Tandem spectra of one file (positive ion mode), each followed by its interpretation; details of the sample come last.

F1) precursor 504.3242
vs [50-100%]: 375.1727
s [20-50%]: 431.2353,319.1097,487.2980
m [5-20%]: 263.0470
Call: Tentatively CC(C)(C)c1cc2c(c(C(C)(C)C)c1)OP(=O)(O)Oc1c(cc(C(C)(C)C)cc1C(C)(C)C)C2 (C29H43O4P, [M+NH4]+). RT = 394 s.
Chance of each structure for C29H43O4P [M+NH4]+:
CC(C)(C)c1cc2c(c(C(C)(C)C)c1)OP(=O)(O)Oc1c(cc(C(C)(C)C)cc1C(C)(C)C)C2 0.63
not listed 0.37
Peaks:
487.2980 = C29H44O4P+ (NH3 lost)
431.2353 = C25H36O4P+ (C4H11N lost)
375.1727 = C21H28O4P+
319.1097 = C17H20O4P+
263.0470 = C13H12O4P+

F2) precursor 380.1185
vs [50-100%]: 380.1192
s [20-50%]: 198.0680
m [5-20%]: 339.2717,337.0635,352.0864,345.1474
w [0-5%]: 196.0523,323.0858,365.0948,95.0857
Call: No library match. No confident formula. Neutral losses: C2H4 to 352.0864. Small ions: 95.0857 C7H11+. RT = 392 s

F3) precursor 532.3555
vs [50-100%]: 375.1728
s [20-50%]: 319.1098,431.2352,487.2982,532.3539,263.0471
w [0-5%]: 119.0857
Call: Tentative composition C31H48NO6+. What was isolated is the M+2 isotope of that ion. RT = 393 s

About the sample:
Source: Homo sapiens
Acquired on: Q Exactive
Run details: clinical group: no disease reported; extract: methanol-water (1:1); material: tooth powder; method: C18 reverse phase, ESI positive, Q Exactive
Dataset: phase2 1000 teeth
